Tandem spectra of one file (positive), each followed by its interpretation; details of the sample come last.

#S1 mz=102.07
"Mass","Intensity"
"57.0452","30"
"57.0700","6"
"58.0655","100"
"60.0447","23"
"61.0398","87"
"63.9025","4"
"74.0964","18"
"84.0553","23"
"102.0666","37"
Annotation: No annotation. Retention time: 17.4 min.

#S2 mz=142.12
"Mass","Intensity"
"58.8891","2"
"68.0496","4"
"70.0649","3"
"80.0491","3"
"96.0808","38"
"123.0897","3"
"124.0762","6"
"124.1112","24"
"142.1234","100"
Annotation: Small ions: 96.0808 C6H10N+, 70.0649 C4H8N+, 68.0496 C4H6N+. Retention time: 17.4 min.

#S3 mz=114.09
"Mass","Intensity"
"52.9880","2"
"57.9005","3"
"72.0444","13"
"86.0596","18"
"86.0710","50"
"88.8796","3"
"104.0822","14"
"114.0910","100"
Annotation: Small ions: 86.0710 C3H8N3+, 86.0596 C4H8NO+, 72.0444 C3H6NO+. Retention time: 17.4 min.

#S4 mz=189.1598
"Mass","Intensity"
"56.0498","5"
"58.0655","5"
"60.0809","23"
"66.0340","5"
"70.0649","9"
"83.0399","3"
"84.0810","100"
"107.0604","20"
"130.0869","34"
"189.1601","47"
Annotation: Small ions: 84.0810 C5H10N+, 70.0649 C4H8N+, 60.0809 C3H10N+. Commonly read as 84.0810 (lysine or pipecolate immonium), though other structures fit. Retention time: 17.5 min.

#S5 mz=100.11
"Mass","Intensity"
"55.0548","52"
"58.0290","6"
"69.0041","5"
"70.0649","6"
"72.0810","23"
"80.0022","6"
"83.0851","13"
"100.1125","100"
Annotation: Small ions: 83.0851 C6H11+, 70.0649 C4H8N+. Retention time: 17.5 min.

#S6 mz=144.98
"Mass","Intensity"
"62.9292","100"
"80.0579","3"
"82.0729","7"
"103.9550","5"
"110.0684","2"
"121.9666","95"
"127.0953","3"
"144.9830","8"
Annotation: Likely inorganic or metal-containing ion. Retention time: 17.5 min.

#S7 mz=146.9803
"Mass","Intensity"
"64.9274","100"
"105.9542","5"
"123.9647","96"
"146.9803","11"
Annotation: Likely inorganic or metal-containing ion. Retention time: 17.5 min.

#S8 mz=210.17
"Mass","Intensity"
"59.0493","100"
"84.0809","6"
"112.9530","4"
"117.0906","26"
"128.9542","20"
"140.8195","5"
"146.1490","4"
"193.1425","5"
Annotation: Unassigned. Retention time: 17.5 min.

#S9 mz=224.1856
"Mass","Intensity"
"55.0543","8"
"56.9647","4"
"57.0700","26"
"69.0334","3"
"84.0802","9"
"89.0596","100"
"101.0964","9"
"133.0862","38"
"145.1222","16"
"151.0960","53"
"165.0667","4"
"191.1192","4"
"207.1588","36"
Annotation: No annotation. Retention time: 17.5 min.

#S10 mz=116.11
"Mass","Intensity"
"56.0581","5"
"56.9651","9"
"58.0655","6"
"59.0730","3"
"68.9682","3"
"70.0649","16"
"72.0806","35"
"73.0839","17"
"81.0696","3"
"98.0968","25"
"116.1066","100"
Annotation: No annotation. Retention time: 17.5 min.

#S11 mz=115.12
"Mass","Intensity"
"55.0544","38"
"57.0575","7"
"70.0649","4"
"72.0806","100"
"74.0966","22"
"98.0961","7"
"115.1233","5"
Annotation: Unknown. Retention time: 17.5 min.

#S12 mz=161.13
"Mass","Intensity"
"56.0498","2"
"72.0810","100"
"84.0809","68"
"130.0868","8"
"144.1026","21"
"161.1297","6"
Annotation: Small ions: 84.0809 C5H10N+, 72.0810 C4H10N+. Commonly read as 84.0809 (lysine or pipecolate immonium), though other structures fit. Retention time: 17.5 min.

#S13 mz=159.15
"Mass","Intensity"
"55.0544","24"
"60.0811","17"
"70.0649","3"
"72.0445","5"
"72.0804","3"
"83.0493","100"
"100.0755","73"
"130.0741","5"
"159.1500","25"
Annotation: Small ions: 100.0755 C5H10NO+, 60.0811 C3H10N+, 55.0544 C4H7+. Retention time: 17.5 min.

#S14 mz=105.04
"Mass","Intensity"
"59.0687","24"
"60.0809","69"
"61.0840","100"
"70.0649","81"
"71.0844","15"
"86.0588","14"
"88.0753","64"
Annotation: No confident match or formula. Retention time: 17.5 min.

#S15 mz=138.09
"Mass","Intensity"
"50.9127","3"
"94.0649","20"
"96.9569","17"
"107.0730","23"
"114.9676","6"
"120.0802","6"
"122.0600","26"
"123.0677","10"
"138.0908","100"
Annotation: Small ions: 122.0600 C7H8NO+, 94.0649 C6H8N+. Retention time: 17.5 min.

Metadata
Sample origin: Homo sapiens
MS platform: Q Exactive
Study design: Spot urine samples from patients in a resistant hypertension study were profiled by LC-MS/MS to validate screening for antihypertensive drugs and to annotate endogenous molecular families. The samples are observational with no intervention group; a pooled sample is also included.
This injection: smoking: ExSmoker; method: pHILIC, Q Exactive, positive mode MS/MS; clinical group: resistant hypertension patients; extract: chloroform/methanol/water (1:3:1); material: urine
Title: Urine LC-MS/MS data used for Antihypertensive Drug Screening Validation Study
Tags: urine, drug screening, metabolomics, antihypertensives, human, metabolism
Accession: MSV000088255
